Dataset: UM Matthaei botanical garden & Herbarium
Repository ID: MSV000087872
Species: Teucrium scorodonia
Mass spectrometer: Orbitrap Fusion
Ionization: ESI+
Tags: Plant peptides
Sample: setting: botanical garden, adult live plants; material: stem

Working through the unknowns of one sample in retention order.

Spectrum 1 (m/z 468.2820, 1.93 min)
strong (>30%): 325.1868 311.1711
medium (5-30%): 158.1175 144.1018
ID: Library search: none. No formula scored well.

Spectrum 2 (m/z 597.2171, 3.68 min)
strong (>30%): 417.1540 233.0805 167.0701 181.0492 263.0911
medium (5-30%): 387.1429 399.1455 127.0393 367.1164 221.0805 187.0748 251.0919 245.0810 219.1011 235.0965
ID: [M+H]+ of C28H36O14; a weak lead is COc1cc(C(=O)C2COC(c3cc(OC)c(OC4OC(CO)C(O)C(O)C4O)c(OC)c3)C2CO)cc(OC)c1O or something close to it. Class: Lignan glycosides. Confidence 0.50.
Peaks:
417.1540 C22H25O8+
399.1455 C22H23O7+
387.1429 C21H23O7+
263.0911 C14H15O5+
251.0919 C13H15O5+
245.0810 C14H13O4+
235.0965 C13H15O4+
233.0805 C13H13O4+
221.0805 C12H13O4+
219.1011 C13H15O3+
187.0748 C12H11O2+
181.0492 C9H9O4+
167.0701 C9H11O3+
127.0393 C6H7O3+

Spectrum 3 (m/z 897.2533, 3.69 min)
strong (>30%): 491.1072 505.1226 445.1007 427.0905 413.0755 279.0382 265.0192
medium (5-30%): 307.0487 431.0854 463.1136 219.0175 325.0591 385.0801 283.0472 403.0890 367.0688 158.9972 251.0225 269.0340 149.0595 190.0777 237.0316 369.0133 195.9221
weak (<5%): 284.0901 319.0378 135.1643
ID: Ion formula probably C36H49O26+. This ion alone may not settle the call.

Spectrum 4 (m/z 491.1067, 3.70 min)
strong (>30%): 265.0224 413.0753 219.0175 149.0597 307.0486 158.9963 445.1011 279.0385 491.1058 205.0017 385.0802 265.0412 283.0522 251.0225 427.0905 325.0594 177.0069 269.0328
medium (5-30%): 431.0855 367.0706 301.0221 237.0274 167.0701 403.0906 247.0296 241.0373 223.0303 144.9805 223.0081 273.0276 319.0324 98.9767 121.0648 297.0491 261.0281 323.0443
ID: Reads as metal adduct ion. Confidence 0.63.

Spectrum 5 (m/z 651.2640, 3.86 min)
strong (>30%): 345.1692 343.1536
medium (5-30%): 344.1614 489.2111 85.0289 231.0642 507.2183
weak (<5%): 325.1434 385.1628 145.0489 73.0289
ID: Ion formula probably C32H43O14+. Confidence 0.81.
Peaks:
489.2111 C26H33O9+
345.1692 C20H25O5+
344.1614 C20H24O5+•
343.1536 C20H23O5+
325.1434 C20H21O4+
145.0489 C6H9O4+
85.0289 C4H5O2+
73.0289 C3H5O2+

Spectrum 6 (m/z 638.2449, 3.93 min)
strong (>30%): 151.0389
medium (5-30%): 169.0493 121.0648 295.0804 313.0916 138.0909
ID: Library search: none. Tentative formulas, best first: C30H40NO14+ (score 0.63, explains 81%). Top candidate: [M+NH4]+ of C30H36O14. If C30H40NO14+: fragments: 313.0916 C14H17O8+, 295.0804 C14H15O7+, 169.0493 C8H9O4+, 151.0389 C8H7O3+, 121.0648 C8H9O+.

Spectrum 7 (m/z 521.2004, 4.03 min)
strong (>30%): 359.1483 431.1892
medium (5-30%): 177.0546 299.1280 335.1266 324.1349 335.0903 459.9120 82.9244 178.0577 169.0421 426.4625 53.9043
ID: Ion formula probably C26H33O11+. This scan alone may not settle the call. Confidence 0.89.
Peaks:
359.1483 C20H23O6+
324.1349 C20H20O4+•
299.1280 C18H19O4+
177.0546 C10H9O3+

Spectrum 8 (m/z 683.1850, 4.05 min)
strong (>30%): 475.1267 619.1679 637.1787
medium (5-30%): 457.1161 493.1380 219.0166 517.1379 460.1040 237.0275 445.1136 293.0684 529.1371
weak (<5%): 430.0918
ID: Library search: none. No formula scored well. Neutral losses: CH2O2 to 637.1787, CH2O2 + H2O to 619.1679.

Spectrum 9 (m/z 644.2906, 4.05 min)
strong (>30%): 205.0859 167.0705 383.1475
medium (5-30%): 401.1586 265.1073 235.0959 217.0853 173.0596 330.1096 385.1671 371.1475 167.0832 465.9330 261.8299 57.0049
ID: Ion C30H46NO14+, likely [M+NH4]+ of C30H42O14; structure open. This scan alone may not settle the call. Confidence 0.81.
Peaks:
330.1096 C18H18O6+•
265.1073 C14H17O5+
235.0959 C13H15O4+
217.0853 C13H13O3+
205.0859 C12H13O3+
173.0596 C11H9O2+
167.0705 C9H11O3+

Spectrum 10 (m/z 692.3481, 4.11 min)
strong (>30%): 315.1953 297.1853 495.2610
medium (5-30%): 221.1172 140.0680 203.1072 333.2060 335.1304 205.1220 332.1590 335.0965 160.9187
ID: Ion formula probably C32H54NO15+. Confidence 0.64.
Peaks:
495.2610 C26H39O9+
335.0965 C13H19O10+
333.2060 C20H29O4+
315.1953 C20H27O3+
297.1853 C20H25O2+
221.1172 C13H17O3+
205.1220 C13H17O2+
203.1072 C13H15O2+

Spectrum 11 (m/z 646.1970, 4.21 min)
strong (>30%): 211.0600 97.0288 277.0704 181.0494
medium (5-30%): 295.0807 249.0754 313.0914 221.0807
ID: [M+NH4]+ of C27H32O17; a weak lead is COc1cc(C(=O)OCC2(O)COC(OC3C(Oc4ccc(O)c(C(=O)O)c4)OC(CO)C(O)C3O)C2O)cc(OC)c1O or something close to it. Confidence 0.52.
Structure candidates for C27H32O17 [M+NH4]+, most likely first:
COc1cc(C(=O)OCC2(O)COC(OC3C(Oc4ccc(O)c(C(=O)O)c4)OC(CO)C(O)C3O)C2O)cc(OC)c1O (36%)
not listed (64%)
Peaks:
313.0914 C14H17O8+
295.0807 C14H15O7+
277.0704 C14H13O6+
249.0754 C13H13O5+
221.0807 C12H13O4+
211.0600 C10H11O5+
181.0494 C9H9O4+
97.0288 C5H5O2+

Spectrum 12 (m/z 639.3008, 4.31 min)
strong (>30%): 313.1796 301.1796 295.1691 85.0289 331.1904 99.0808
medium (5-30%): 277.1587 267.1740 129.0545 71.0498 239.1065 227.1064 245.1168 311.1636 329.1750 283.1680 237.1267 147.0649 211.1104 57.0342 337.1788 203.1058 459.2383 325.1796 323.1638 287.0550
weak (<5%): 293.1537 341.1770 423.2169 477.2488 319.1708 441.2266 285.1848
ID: Ion C32H47O13+, likely [M+H]+ of C32H46O13; structure open. Confidence 0.75.
Peaks:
477.2488 C26H37O8+
459.2383 C26H35O7+
441.2266 C26H33O6+
337.1788 C22H25O3+
331.1904 C20H27O4+
329.1750 C20H25O4+
325.1796 C21H25O3+
323.1638 C21H23O3+
319.1708 C22H23O2+
313.1796 C20H25O3+
311.1636 C20H23O3+
301.1796 C19H25O3+
295.1691 C20H23O2+
293.1537 C20H21O2+
287.0550 C15H11O6+
285.1848 C19H25O2+
277.1587 C20H21O+
267.1740 C19H23O+
245.1168 C15H17O3+
239.1065 C16H15O2+
237.1267 C17H17O+
227.1064 C15H15O2+
203.1058 C13H15O2+
147.0649 C6H11O4+
129.0545 C6H9O3+
99.0808 C6H11O+
85.0289 C4H5O2+
71.0498 C4H7O+
57.0342 C3H5O+

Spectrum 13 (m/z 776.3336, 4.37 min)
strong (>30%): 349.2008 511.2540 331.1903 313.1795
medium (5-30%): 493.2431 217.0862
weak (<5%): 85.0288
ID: Ion formula probably C35H54NO18+. Confidence 0.81.
Peaks:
511.2540 C26H39O10+
493.2431 C26H37O9+
349.2008 C20H29O5+
331.1903 C20H27O4+
313.1795 C20H25O3+
217.0862 C13H13O3+
85.0288 C4H5O2+

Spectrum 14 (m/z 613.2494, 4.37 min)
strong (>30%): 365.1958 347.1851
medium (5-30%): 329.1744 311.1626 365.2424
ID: Ion formula probably C29H41O14+. Confidence 0.86.
Peaks:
365.1958 C20H29O6+
347.1851 C20H27O5+
329.1744 C20H25O4+

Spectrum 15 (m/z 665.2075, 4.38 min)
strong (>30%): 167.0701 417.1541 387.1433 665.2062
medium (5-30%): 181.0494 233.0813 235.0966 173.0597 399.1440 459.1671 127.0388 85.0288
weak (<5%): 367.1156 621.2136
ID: Ion C31H37O16+, likely [M+H]+ of C31H36O16; structure open. Class: Lignan glycosides. Confidence 0.71.
Peaks:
665.2062 C31H37O16+ (precursor)
459.1671 C24H27O9+
417.1541 C22H25O8+
399.1440 C22H23O7+
387.1433 C21H23O7+
235.0966 C13H15O4+
233.0813 C13H13O4+
181.0494 C9H9O4+
173.0597 C11H9O2+
167.0701 C9H11O3+
127.0388 C6H7O3+
85.0288 C4H5O2+

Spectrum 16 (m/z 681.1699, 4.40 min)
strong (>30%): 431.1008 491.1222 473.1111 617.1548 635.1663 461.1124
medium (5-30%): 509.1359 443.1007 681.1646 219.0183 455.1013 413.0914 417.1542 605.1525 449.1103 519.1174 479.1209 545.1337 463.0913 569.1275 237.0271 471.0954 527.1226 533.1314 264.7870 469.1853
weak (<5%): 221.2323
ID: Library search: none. Tentative formulas, best first: C36H29N2O12+ (score 0.10, explains 97%). Neutral losses: CH2O2 to 635.1663, CH2O2 + H2O to 617.1548.
